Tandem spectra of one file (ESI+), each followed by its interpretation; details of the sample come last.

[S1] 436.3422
57.071:13 = C4H9+, 69.071:4 = C5H9+, 71.086:20 = C5H11+, 73.029:4, 80.948:4, 92.020:17, 95.086:2, 98.985:5, 116.966:2, 149.023:100 = C8H5O3+, 167.034:17 = C8H7O4+, 279.160:4 = C16H23O4+, 309.996:2
Ion C26H46NO4+, likely [M+NH4]+ of C26H42O4; structure open. Class: Benzene and substituted derivatives. Estimated probability 0.90. Retention 536 s.
Possible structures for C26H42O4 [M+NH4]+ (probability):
- 0.11 Dinonyl phthalate, CCCCCCCCCOC(=O)c1ccccc1C(=O)OCCCCCCCCC
- 0.05 Octyl decyl phthalate, CCCCCCCCCCOC(=O)c1ccccc1C(=O)OCCCCCCCC
- 0.04 1-O-heptyl 2-O-undecyl benzene-1,2-dicarboxylate, CCCCCCCCCCCOC(=O)c1ccccc1C(=O)OCCCCCCC
- 0.03 bis(2-ethylheptyl) benzene-1,2-dicarboxylate, CCCCCC(CC)COC(=O)c1ccccc1C(=O)OCC(CC)CCCCC
- 0.77 other

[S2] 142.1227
58.066:33 = C3H8N+ loss of C5H8O, 71.061:4, 72.045:3, 84.081:100 = C5H10N+ loss of C3H6O, 85.085:4, 99.081:3, 142.123:55 = C8H16NO+ (precursor)
Ion C8H16NO+, likely [M+H]+ of C8H15NO; structure open. Estimated probability 0.72. Retention 539 s.

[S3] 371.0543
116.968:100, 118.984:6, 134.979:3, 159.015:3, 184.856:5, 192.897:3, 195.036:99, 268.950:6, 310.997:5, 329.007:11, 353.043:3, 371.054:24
Reads as metal adduct ion. Estimated probability 0.78. Retention 539 s.

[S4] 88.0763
58.066:1, 70.066:28 = C4H8N+ loss of H2O, 72.045:11 = C3H6NO+ loss of CH4, 72.999:2, 88.076:100 = C4H10NO+ (precursor)
Ion C4H10NO+, likely [M+H]+ of C4H9NO; structure open. Estimated probability 0.83. Retention 536 s.

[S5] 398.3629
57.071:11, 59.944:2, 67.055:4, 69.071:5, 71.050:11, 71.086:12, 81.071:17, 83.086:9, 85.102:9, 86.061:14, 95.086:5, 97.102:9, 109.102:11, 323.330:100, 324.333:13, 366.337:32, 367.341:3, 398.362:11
Ion C24H48NO3+, likely [M+H]+ of C24H47NO3; structure open. Retention 542 s.

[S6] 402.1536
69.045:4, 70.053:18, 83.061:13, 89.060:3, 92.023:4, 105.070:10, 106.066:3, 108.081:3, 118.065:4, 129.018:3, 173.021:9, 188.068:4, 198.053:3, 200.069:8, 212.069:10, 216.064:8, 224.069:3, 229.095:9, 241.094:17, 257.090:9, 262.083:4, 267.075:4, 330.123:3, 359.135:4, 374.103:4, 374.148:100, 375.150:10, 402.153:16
Fragments with one fitting formula: 105.070 C8H9+, 83.061 C4H7N2+. Tentative formulas, best first: C15H25N5O6P+ (85% of fragment height). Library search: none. Retention 535 s.

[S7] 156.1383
58.066:100 = C3H8N+ loss of C6H10O, 70.066:3, 81.070:3, 96.081:9 = C6H10N+ loss of C3H8O, 97.076:3, 98.097:98 = C6H12N+ loss of C3H6O, 99.081:4, 99.100:3, 114.953:4, 156.138:66 = C9H18NO+ (precursor)
Tentatively Triacetonamine, CC1(C)CC(=O)CC(C)(C)N1 (C9H17NO, [M+H]+). Estimated probability 0.66. Retention 542 s.
Possible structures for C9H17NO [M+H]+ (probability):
- 0.66 Triacetonamine, CC1(C)CC(=O)CC(C)(C)N1
- 0.34 other

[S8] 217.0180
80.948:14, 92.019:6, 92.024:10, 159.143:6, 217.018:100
Reads as inorganic or metal-containing ion. This scan alone may not settle the call. Estimated probability 0.78. Retention 540 s.

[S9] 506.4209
57.071:5 = C4H9+, 59.061:44, 60.082:100, 67.055:4 = C5H7+, 71.086:9 = C5H11+, 81.071:9 = C6H9+, 85.102:8 = C6H13+, 92.021:6, 93.070:4 = C7H9+, 95.086:6 = C7H11+, 109.101:3, 116.968:14, 149.023:7 = C8H5O3+, 195.036:17, 251.200:8, 489.396:4
Tentative composition C31H56NO4+. This spectrum alone may not be enough to confirm it. Estimated probability 0.56. Retention 538 s.

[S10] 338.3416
55.055:8 = C4H7+, 57.071:16 = C4H9+, 67.055:6 = C5H7+, 69.071:34 = C5H9+, 71.086:13 = C5H11+, 81.071:19 = C6H9+, 83.086:30 = C6H11+, 85.102:8 = C6H13+, 86.061:6 = C4H8NO+, 93.070:7 = C7H9+, 95.086:17 = C7H11+, 97.065:7 = C6H9O+, 97.102:23 = C7H13+, 100.076:24 = C5H10NO+, 107.086:3 = C8H11+, 109.101:12 = C8H13+, 111.081:7 = C7H11O+, 111.117:10 = C8H15+, 114.092:6 = C6H12NO+, 121.102:8 = C9H13+, 123.024:7, 125.096:3 = C8H13O+, 135.117:11 = C10H15+, 149.132:7 = C11H17+, 296.331:7 = C20H42N+ loss of C2H2O, 303.305:6 = C22H39+ loss of H2O + NH3, 321.315:19, 338.342:100 = C22H44NO+ (precursor)
Likely the lipid FA 22:1 amide (C22H43NO, [M+H]+). Estimated probability 0.86. Retention 531 s.

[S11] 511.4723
55.055:6 = C4H7+, 57.071:91 = C4H9+, 59.061:6, 69.070:5 = C5H9+, 71.086:97 = C5H11+, 71.911:4, 73.029:6 = C3H5O2+, 81.071:6 = C6H9+, 83.050:8 = C5H7O+, 85.102:70 = C6H13+, 89.060:6, 95.086:6 = C7H11+, 101.060:46 = C5H9O2+, 111.044:44 = C6H7O2+, 116.988:4, 129.055:45 = C6H9O3+, 147.065:22 = C6H11O4+, 231.186:4, 311.258:32 = C19H35O3+, 364.083:4, 448.923:4, 469.327:100, 470.331:87
Ion formula C32H63O4+; adduct and structure open. Class: Fatty Acyls. Estimated probability 0.99. Retention 540 s.

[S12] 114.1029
55.019:3, 56.050:2, 58.066:8 = C3H8N+ loss of C2H4N2, 70.066:2, 71.061:100 = C3H7N2+ loss of C2H5N, 72.045:3, 88.937:6, 96.081:7, 114.103:64 = C5H12N3+ (precursor)
Ion C5H12N3+, likely [M+H]+ of C5H11N3; structure open. Estimated probability 0.73. Retention 534 s.

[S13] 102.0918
53.003:23, 58.066:17 = C3H8N+ loss of C2H4O, 59.050:100 = C3H7O+ loss of C2H5N, 60.045:20 = C2H6NO+ loss of C3H6, 60.053:8, 60.082:6 = C3H10N+ loss of C2H2O, 61.029:39, 72.081:6 = C4H10N+ loss of CH2O, 74.097:38 = C4H12N+ loss of CO, 84.081:3, 84.089:7, 102.092:13 = C5H12NO+ (precursor)
Tentative composition C5H12NO+. Estimated probability 0.90. Retention 541 s.

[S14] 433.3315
57.071:38 = C4H9+, 71.086:100 = C5H11+, 85.102:67 = C6H13+, 89.060:13, 92.018:2, 92.023:4, 99.117:4, 116.968:2, 119.085:3, 127.148:7 = C9H19+, 133.086:8, 141.164:3, 149.023:88 = C8H5O3+, 175.813:2, 238.087:2, 239.000:18, 296.959:2, 321.224:2, 393.034:3, 415.255:7
Ion C27H45O4+, likely [M+H]+ of C27H44O4; structure open. Estimated probability 0.90. Retention 541 s.
Possible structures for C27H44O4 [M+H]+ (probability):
- 0.14 CC(C)CCCCCCCOC(=O)c1ccccc1C(=O)OCCCCCCC(C)C
- 0.09 2-O-decyl 1-O-nonyl benzene-1,2-dicarboxylate, CCCCCCCCCCOC(=O)c1ccccc1C(=O)OCCCCCCCCC
- 0.77 other

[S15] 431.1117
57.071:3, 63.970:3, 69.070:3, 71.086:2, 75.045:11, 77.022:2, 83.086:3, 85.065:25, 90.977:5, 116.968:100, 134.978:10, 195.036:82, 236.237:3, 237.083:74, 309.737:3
Fragments with one fitting formula: 85.065 C5H9O+, 75.045 C3H7O2+. Formula: undetermined. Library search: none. Retention 541 s.

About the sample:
Source: Homo sapiens
Acquired on: Q-Exactive MS
Study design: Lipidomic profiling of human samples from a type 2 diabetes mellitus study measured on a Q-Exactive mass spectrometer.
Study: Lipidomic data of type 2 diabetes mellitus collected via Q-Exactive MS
